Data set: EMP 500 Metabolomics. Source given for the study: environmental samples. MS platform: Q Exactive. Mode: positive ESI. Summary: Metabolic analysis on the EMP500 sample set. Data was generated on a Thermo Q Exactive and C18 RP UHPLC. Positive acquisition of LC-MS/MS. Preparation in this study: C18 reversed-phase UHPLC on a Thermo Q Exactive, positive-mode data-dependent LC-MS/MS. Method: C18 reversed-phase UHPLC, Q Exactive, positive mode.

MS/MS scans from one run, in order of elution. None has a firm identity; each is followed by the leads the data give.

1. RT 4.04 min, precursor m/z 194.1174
> 58.0656/17 C3H8N+
> 89.0597/3
> 95.0491/3 C6H7O+
> 107.0493/3 C7H7O+
> 135.0441/52 C8H7O2+
> 167.0701/4
> 194.1176/100 C11H16NO2+ (precursor)
Which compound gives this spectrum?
C11H16NO2+; most likely C11H16NO2 as [M]+. No structure assigned. (p = 0.87).
Possible structures for C11H16NO2 [M]+ (probability): 0.57 (4-carboxyphenyl)methyl-trimethylazanium, C[N+](C)(C)Cc1ccc(C(=O)O)cc1 | 0.06 (3-carboxyphenyl)methyl-trimethylazanium, C[N+](C)(C)Cc1cccc(C(=O)O)c1 | 0.37 not listed

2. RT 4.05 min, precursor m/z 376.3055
> 67.0546/33 C5H7+
> 71.0494/100 C4H7O+
> 71.0858/32 C5H11+
> 79.0544/15 C6H7+
> 81.0700/53 C6H9+
> 83.0856/13 C6H11+
> 93.0699/40 C7H9+
> 95.0855/33 C7H11+
> 97.1011/29 C7H13+
> 99.0805/43 C6H11O+
> 105.0699/11 C8H9+
> 107.0857/26 C8H11+
> 109.1013/21 C8H13+
> 117.0698/12 C9H9+
> 121.1011/12 C9H13+
> 125.0962/39 C8H13O+
> 133.1014/15 C10H13+
> 135.0806/25 C9H11O+
> 135.1166/38 C10H15+
> 149.1326/35 C11H17+
> 151.1119/14 C10H15O+
> 155.1068/13 C9H15O2+
> 159.1169/67 C12H15+
> 161.1327/11 C12H17+
> 163.1125/13 C11H15O+
> 173.1174/43 C9H17O3+
> 177.1275/66 C12H17O+
> 187.1327/25 C10H19O3+
> 203.1278/40 C10H19O4+
> 209.1538/27
> 221.1547/11
> 241.1792/88
> 277.1796/35
> 277.2159/41 C18H29O2+
> 291.2321/13 C19H31O2+
> 304.1640/13
What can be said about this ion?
C20H42NO5+; most likely C20H38O5 as [M+NH4]+. No structure assigned. This scan alone may not settle the call. (p = 0.83)

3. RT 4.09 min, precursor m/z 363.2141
> 57.0704/1 C4H9+
> 83.0855/1 C6H11+
> 95.0855/3 C7H11+
> 117.0700/1 C9H9+
> 119.0854/1 C9H11+
> 147.0414/8 C7H8NaO2+
> 176.0807/5
> 177.0892/6 C9H14NaO2+
> 209.1151/9 C10H18NaO3+
> 290.1488/17 C15H23NaO4+•
> 291.1558/16 C15H24NaO4+
> 291.1889/1
> 345.2040/4 C19H30NaO4+
> 363.2139/100 C19H32NaO5+ (precursor)
Which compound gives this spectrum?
Best ion formula, uncertain: C19H32NaO5+. (p = 0.51)
